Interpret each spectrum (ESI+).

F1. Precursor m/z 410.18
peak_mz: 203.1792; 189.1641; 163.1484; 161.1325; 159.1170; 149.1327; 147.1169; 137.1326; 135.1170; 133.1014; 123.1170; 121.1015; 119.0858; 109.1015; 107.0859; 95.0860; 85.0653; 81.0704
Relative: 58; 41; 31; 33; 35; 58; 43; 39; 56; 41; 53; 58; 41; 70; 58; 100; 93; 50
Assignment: Fragments with one fitting formula: 163.1484 C12H19+, 161.1325 C12H17+, 159.1170 C12H15+, 149.1327 C11H17+, 147.1169 C11H15+, 137.1326 C10H17+, 135.1170 C10H15+, 133.1014 C10H13+, 123.1170 C9H15+, 119.0858 C9H11+, 109.1015 C8H13+, 107.0859 C8H11+, 95.0860 C7H11+, 85.0653 C5H9O+, 81.0704 C6H9+. tR 5.6 min.

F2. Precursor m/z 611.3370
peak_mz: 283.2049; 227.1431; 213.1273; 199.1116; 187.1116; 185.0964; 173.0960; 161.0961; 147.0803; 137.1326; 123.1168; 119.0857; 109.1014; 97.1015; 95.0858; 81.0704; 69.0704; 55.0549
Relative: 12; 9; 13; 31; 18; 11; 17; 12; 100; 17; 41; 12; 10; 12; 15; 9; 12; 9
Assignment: Fragments with one fitting formula: 137.1326 C10H17+, 123.1168 C9H15+, 119.0857 C9H11+, 109.1014 C8H13+, 97.1015 C7H13+, 95.0858 C7H11+, 81.0704 C6H9+, 69.0704 C5H9+. tR 5.7 min.

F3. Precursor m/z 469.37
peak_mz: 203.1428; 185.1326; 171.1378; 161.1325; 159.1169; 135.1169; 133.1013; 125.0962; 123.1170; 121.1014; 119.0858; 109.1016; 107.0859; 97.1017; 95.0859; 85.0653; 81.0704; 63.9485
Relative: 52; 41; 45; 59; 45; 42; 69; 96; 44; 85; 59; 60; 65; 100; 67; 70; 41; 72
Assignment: Fragments with one fitting formula: 171.1378 C10H19O2+, 161.1325 C12H17+, 159.1169 C12H15+, 135.1169 C10H15+, 133.1013 C10H13+, 125.0962 C8H13O+, 123.1170 C9H15+, 119.0858 C9H11+, 109.1016 C8H13+, 107.0859 C8H11+, 97.1017 C7H13+, 95.0859 C7H11+, 85.0653 C5H9O+, 81.0704 C6H9+. tR 5.7 min.

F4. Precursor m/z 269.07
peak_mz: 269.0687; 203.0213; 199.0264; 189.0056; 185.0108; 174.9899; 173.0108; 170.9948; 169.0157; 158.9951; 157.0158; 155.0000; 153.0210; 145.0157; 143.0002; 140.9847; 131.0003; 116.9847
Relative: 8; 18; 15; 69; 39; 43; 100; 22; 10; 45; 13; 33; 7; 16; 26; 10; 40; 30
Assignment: Likely metal adduct ion. (p = 0.51). tR 5.8 min.

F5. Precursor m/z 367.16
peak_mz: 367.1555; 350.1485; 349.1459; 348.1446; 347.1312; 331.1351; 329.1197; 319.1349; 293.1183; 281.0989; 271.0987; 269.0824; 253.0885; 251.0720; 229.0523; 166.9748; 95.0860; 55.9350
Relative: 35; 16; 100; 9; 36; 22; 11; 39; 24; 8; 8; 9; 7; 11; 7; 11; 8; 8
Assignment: Likely iron adduct ion: FeC18H32N2Cl+. (p = 0.78). tR 5.6 min.

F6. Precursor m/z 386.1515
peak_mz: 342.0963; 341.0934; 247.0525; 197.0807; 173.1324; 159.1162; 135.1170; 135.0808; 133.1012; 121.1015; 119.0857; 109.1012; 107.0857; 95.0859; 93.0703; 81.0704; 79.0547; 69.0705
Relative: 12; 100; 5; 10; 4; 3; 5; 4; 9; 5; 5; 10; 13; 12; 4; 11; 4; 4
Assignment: Fragments with one fitting formula: 135.1170 C10H15+, 133.1012 C10H13+, 119.0857 C9H11+, 109.1012 C8H13+, 107.0857 C8H11+, 95.0859 C7H11+, 81.0704 C6H9+. tR 5.9 min.

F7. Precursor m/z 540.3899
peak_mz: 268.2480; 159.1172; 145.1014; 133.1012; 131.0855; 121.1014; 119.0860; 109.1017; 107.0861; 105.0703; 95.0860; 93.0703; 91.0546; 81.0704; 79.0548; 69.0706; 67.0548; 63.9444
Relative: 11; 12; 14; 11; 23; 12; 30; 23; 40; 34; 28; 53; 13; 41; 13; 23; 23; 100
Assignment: Fragments with one fitting formula: 159.1172 C12H15+, 145.1014 C11H13+, 133.1012 C10H13+, 131.0855 C10H11+, 119.0860 C9H11+, 109.1017 C8H13+, 107.0861 C8H11+, 105.0703 C8H9+, 95.0860 C7H11+, 93.0703 C7H9+, 91.0546 C7H7+, 81.0704 C6H9+, 79.0548 C6H7+, 67.0548 C5H7+. tR 5.7 min.

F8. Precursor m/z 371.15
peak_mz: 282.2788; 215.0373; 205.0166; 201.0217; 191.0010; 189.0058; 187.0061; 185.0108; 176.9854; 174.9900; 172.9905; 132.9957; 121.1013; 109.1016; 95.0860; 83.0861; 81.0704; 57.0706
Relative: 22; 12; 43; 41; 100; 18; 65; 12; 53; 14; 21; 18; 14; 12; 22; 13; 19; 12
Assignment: Fragments with one fitting formula: 109.1016 C8H13+, 95.0860 C7H11+, 83.0861 C6H11+, 81.0704 C6H9+. tR 5.6 min.

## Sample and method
Organism or sample type: Euphorbiaceae
Acquired on: Q-Exactive Plus
Preparation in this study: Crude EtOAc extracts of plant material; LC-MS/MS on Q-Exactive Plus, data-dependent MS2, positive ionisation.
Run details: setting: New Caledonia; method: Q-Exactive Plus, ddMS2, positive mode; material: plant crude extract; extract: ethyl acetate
Study: New Caledonian Euphorbiaceae part2
Repository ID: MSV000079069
